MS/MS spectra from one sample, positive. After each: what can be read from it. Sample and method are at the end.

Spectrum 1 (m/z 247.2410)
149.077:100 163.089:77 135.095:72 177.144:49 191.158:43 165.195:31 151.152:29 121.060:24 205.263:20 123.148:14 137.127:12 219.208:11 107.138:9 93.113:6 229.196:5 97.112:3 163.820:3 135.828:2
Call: Ion formula C18H31+; adduct and structure open. A better scan would help confirm this. Much of the strong signal is not assigned to this ion. Observed at 2362 s.

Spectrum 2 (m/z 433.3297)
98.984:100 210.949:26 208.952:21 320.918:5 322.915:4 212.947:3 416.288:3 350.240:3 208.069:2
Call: Tentative composition C27H45O4+. Another ion of the same compound would help confirm this. Much of the strong signal is not assigned to this ion. Observed at 2362 s.

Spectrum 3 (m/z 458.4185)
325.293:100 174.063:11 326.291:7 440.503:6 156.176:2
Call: Ion formula C27H56NO4+; adduct and structure open. A better scan would help confirm this. Much of the strong signal is not assigned to this ion. Observed at 2372 s.

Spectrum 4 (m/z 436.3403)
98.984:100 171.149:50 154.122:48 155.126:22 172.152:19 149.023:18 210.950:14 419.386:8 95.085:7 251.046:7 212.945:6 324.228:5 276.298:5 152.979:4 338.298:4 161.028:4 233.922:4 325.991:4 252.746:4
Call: Tentative composition C26H46NO4+. A better scan would help confirm this. Much of the strong signal is not assigned to this ion. Observed at 2378 s.

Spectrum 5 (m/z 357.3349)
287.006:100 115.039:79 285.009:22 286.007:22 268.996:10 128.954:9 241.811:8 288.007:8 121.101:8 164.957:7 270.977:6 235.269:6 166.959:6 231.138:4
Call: Tentative composition C22H45O3+. Another ion of the same compound would help confirm this. Observed at 2380 s.

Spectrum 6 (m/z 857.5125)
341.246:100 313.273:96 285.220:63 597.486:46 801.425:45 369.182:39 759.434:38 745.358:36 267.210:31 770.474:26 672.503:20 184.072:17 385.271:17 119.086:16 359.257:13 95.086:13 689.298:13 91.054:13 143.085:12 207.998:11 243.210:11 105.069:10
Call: Probably PI 36:5, C45H77O13P, as [M+H]+. Estimated probability 0.74. Observed at 2384 s.
Peak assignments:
- m/z 91.054 C7H7+
- m/z 95.086 C7H11+
- m/z 105.069 C8H9+
- m/z 119.086 C9H11+
- m/z 143.085 C11H11+
- m/z 184.072 C9H12O4+•
- m/z 243.210 C18H27+
- m/z 267.210 C20H27+
- m/z 285.220 C20H29O+
- m/z 313.273 C19H37O3+
- m/z 341.246 C23H33O2+
- m/z 359.257 C23H35O3+
- m/z 369.182 C19H30O5P+
- m/z 770.474 C41H71O11P+•

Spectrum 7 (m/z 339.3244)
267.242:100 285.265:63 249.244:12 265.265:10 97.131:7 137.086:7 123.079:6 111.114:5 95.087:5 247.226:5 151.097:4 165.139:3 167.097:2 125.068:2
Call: Ion formula C22H43O2+; adduct and structure open. A better scan would help confirm this. Much of the strong signal is not assigned to this ion. Observed at 2394 s.

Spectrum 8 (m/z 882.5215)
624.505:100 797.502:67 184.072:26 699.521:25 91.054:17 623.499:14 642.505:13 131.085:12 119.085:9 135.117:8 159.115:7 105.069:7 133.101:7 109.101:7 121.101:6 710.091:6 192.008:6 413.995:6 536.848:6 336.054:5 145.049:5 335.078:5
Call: Tentative composition C50H77NO10P+. Another ion of the same compound would help confirm this. Observed at 2399 s.

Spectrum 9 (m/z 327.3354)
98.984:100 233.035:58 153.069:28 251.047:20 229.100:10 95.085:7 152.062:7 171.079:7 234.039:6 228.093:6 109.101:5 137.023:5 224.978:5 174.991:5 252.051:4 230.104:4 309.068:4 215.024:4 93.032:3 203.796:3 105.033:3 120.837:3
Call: By mass alone: 109.101 C8H13+, 95.085 C7H11+. Observed at 2404 s.

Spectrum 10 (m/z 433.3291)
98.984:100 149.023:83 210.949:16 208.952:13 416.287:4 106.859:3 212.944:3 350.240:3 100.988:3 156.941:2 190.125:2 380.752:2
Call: Tentative composition C27H45O4+. Much of the strong signal is not assigned to this ion. Observed at 2421 s.

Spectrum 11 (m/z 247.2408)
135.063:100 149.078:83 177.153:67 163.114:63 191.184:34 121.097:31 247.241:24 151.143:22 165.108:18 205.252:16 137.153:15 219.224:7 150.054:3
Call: Ion formula C18H31+; adduct and structure open. A better scan would help confirm this. Much of the strong signal is not assigned to this ion. Observed at 2423 s.

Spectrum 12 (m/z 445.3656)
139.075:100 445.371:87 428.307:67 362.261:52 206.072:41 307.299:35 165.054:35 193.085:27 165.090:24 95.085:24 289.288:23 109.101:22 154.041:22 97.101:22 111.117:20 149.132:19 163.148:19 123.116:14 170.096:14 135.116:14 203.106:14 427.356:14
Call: Mass differences fit H2O to 427.356. By mass alone: 170.096 C12H12N+, 163.148 C12H19+, 149.132 C11H17+, 135.116 C10H15+, 123.116 C9H15+, 111.117 C8H15+, 109.101 C8H13+, 97.101 C7H13+, 95.085 C7H11+. Observed at 2444 s.

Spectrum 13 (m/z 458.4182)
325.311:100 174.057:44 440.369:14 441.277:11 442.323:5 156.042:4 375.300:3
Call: Ion formula C27H56NO4+; adduct and structure open. A better scan would help confirm this. Observed at 2450 s.

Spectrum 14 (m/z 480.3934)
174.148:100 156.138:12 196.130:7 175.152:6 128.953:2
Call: By mass alone: 174.148 C9H20NO2+, 156.138 C9H18NO+. Observed at 2452 s.

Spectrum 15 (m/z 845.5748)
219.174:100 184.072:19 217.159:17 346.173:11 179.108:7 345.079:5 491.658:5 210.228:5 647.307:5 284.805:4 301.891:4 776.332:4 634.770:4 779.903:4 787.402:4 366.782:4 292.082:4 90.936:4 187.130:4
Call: Tentatively the lipid PC 40:9 (C48H78NO8P, [M+NH4]+). A better scan would help confirm this. Estimated probability 0.69. Observed at 2462 s.
Peak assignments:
- m/z 184.072 C5H15NO4P+
- m/z 217.159 C15H21O+
- m/z 219.174 C15H23O+

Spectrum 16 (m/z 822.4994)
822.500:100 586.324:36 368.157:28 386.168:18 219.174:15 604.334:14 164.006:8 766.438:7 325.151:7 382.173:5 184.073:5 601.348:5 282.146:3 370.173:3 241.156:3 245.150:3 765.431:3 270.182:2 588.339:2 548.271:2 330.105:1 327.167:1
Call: Likely formula C48H69N3O7 ([M+Na]+, ion C48H69N3NaO7+). Estimated probability 0.89. Observed at 2463 s.
Structure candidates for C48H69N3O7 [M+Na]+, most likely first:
- CC(C)(C)c1cc(Cn2c(=O)n(Cc3cc(C(C)(C)C)c(O)c(C(C)(C)C)c3)c(=O)n(Cc3cc(C(C)(C)C)c(O)c(C(C)(C)CO)c3)c2=O)cc(C(C)(C)C)c1O (in silico): 7%
- CC(C)(C)c1cc(Cn2c(=O)n(Cc3cc(C(C)(C)C)c(O)c(C(C)(C)C)c3)c(=O)n(C(O)c3cc(C(C)(C)C)c(O)c(C(C)(C)C)c3)c2=O)cc(C(C)(C)C)c1O (in silico): 4%
- CC(C)(C)c1cc(Cn2c(=O)n(Cc3cc(C(C)(C)C)c(O)c(C(C)(C)C)c3)c(=O)n(Cc3cc(C(C)(C)C)c(O)c(C(C)(C)C)c3O)c2=O)cc(C(C)(C)C)c1O (in silico): 4%
- not listed: 85%
Peak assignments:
- m/z 164.006 C4H3N3NaO3+
- m/z 184.073 C10H11NNaO+
- m/z 219.174 C15H23O+
- m/z 241.156 C15H22NaO+
- m/z 245.150 C14H22NaO2+
- m/z 270.182 C16H25NNaO+
- m/z 282.146 C16H21NNaO2+
- m/z 325.151 C17H22N2NaO3+
- m/z 330.105 C14H17N3NaO5+
- m/z 368.157 C18H23N3NaO4+
- m/z 370.173 C18H25N3NaO4+
- m/z 382.173 C19H25N3NaO4+
- m/z 386.168 C18H25N3NaO5+
- m/z 548.271 C29H39N3NaO6+
- m/z 588.339 C33H47N3NaO5+
- m/z 601.348 C36H50NaO6+
- m/z 766.438 C44H61N3NaO7+ (C4H8 lost)
- m/z 822.500 precursor

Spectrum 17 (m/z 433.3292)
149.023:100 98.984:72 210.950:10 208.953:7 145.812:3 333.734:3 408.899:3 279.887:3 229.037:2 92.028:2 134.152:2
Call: Tentative composition C27H45O4+. Estimated probability 0.58. Observed at 2483 s.
Structure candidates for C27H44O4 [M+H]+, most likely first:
- 2-O-decyl 1-O-nonyl benzene-1,2-dicarboxylate, CCCCCCCCCCOC(=O)c1ccccc1C(=O)OCCCCCCCCC: 16%
- not listed: 84%
Peak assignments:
- m/z 149.023 C8H5O3+

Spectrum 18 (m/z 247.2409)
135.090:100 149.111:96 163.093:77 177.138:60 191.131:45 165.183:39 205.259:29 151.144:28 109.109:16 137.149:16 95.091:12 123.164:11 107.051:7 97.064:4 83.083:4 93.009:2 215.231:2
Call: Ion formula C18H31+; adduct and structure open. A better scan would help confirm this. Much of the strong signal is not assigned to this ion. Observed at 2488 s.

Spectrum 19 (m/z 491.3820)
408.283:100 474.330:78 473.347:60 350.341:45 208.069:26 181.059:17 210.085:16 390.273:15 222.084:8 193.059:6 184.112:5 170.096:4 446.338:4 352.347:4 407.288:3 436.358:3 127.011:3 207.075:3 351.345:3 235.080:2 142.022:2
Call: Tentative composition C29H51N2O4+. A better scan would help confirm this. Much of the strong signal is not assigned to this ion. Observed at 2509 s.

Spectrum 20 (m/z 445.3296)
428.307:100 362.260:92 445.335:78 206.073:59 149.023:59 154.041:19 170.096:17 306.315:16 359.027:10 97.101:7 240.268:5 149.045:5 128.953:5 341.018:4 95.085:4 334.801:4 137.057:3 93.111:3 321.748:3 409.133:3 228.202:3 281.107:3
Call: Likely siloxane background ion. A better scan would help confirm this. Estimated probability 0.93. Observed at 2529 s.

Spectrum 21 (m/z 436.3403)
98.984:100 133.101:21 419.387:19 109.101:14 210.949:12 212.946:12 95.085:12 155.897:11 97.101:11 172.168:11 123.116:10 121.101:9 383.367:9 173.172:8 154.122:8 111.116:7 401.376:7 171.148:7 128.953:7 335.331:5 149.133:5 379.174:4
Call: Tentative composition C26H46NO4+. Much of the strong signal is not assigned to this ion. Observed at 2531 s.

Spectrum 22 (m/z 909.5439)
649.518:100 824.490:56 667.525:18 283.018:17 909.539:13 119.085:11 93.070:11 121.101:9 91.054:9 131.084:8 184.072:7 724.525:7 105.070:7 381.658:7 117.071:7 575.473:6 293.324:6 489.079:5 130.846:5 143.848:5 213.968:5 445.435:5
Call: Probably PI 40:7, C49H81O13P, as [M+H]+. Estimated probability 0.84. Observed at 2545 s.
Peak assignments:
- m/z 91.054 C7H7+
- m/z 93.070 C7H9+
- m/z 105.070 C8H9+
- m/z 119.085 C9H11+
- m/z 121.101 C9H13+
- m/z 131.084 C10H11+
- m/z 909.539 precursor

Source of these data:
Organism: Mus musculus
Mass spectrometer: LTQ Orbitrap Velos
Treatment: wild-type West Nile virus
Time: 6 days
Material: brain cortex
Extract: MPLEx chloroform/methanol, lipid phase
Method: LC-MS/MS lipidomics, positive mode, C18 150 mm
Strain: C57BL/6J
Study: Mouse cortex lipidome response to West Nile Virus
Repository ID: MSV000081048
